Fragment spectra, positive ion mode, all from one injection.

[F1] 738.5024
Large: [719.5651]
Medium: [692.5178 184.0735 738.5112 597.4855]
Tentative composition C41H73NO8P+. Retention time: 5.6 min.

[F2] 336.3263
Large: [336.3265 [C22H42NO+ precursor] 319.2980 [C22H39O+ (NH3 lost)]]
Medium: [301.2909 [C22H37+ (H2O + NH3 lost)]]
Small: [147.1139 81.0714 69.0727 55.0578 95.0863 [C7H11+] 161.1311 151.0966 83.0862 [C6H11+] 67.0584 175.1490 [C13H19+] 235.2468 149.1318 [C11H17+] 240.2361 71.0883 133.0992 212.1958 205.1992 275.2692 123.1136 57.0720 245.2301 193.1954 [C14H25+] 97.0993 151.1473 [C11H19+] 137.0951 263.2377 [C18H31O+ (C4H11N lost)] 170.1543 [C10H20NO+] 135.1153 165.1255 109.1003 114.0917 [C6H12NO+] 224.2001 [C14H26NO+]]
Tentative composition C22H42NO+. (p = 0.80). Retention time: 1.8 min.

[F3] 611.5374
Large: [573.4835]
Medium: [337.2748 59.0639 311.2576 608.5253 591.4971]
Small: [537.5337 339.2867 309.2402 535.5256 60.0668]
Likely inorganic or metal-containing ion. A better scan would help confirm this. (p = 0.76). Retention time: 7.1 min.

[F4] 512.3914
Large: [428.3868]
Medium: [425.3416 435.3485 [C27H47O4+ (C2H7NO2 lost)] 512.3894 [C29H54NO6+ precursor]]
Small: [425.3626 [C26H49O4+ (C3H5NO2 lost)] 425.2606 421.3580 495.3659 [C29H51O6+ (NH3 lost)] 407.3672 335.3331 [C23H43O+] 425.4123 379.3525 327.2053]
Ion C29H54NO6+, likely [M+NH4]+ of C29H50O6; structure open. A better scan would help confirm this. (p = 0.85). Retention time: 5.1 min.

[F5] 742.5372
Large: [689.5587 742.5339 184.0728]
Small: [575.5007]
Tentative composition C41H77NO8P+. Retention time: 5.5 min.

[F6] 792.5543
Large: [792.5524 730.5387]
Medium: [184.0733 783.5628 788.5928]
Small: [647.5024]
Tentative composition C45H79NO8P+. Retention time: 5.6 min.

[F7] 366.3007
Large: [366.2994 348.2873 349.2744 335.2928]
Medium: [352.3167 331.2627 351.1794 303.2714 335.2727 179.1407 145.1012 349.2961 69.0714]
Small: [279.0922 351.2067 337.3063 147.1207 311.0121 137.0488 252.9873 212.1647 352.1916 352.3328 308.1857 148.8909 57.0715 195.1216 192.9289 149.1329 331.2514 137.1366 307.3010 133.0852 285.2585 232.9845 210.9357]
Tentative composition C22H40NO3+. Retention time: 1.3 min.

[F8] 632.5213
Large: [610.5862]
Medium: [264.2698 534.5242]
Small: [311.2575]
Tentative composition C39H70NO5+. A better scan would help confirm this. Much of the strong signal is not assigned to this ion. Retention time: 7.1 min.

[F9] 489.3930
Large: [385.3480 [C27H45O+]]
Medium: [429.3752 [C29H49O2+ (C2H4O2 lost)]]
Small: [489.3876 385.3229 177.0910 [C11H13O2+] 367.3372 [C27H43+] 384.1565]
Tentative composition C31H53O4+. (p = 0.81). Retention time: 5.9 min.

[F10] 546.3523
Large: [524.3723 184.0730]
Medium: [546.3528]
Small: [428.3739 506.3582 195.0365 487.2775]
Ion formula C26H54NNaO7P+; adduct and structure open. Much of the strong signal is not assigned to this ion. Retention time: 2.3 min.

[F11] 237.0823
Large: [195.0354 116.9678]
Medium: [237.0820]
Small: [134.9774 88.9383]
Likely calcium adduct ion: CaC8H21O3S+. (p = 0.93). Retention time: 1.3 min.

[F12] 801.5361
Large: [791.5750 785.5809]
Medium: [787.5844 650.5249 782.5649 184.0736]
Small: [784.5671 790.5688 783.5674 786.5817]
Tentative composition C45H79NaO8P+. This ion alone may not settle the call. Much of the strong signal is not assigned to this ion. Retention time: 6.2 min.

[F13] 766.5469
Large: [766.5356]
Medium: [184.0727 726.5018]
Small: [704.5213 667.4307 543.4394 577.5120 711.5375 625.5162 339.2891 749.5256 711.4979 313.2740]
Tentative composition C40H79NO10P+. What was isolated is the M+2 isotope of that ion. (p = 0.54). Retention time: 5.4 min.

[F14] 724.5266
Large: [724.5259 [C41H75NO7P+ precursor] 361.2733 [C23H37O3+]]
Medium: [364.2609 [C18H39NO4P+] 583.5076 [C39H67O3+]]
Small: [704.5573 484.2815 [C25H43NO6P+] 706.5148 [C41H73NO6P+ (H2O lost)] 266.2835 [C18H36N+] 279.2675 [C19H35O+] 203.1782 269.2255 [C20H29+]]
Tentatively the lipid PE O-36:5 (C41H74NO7P, [M+H]+). (p = 0.59). Retention time: 6.6 min.

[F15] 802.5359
Large: [802.5352 [C44H78NNaO8P+ precursor]]
Medium: [184.0739 756.5528 619.4678 743.4611 [C41H69NaO8P+ (C3H9N lost)]]
Small: [597.4879 146.9811 [C2H5NaO4P+] 757.5574 799.9977]
Tentative composition C44H78NNaO8P+. Likely class: Glycerophospholipids. (p = 0.87). Retention time: 5.7 min.

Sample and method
Species: Rattus norvegicus
Preparation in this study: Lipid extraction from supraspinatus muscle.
Time: 10 days after surgery
Material: supraspinatus muscle
Setting: right shoulder
Health: rotator cuff tear
Study: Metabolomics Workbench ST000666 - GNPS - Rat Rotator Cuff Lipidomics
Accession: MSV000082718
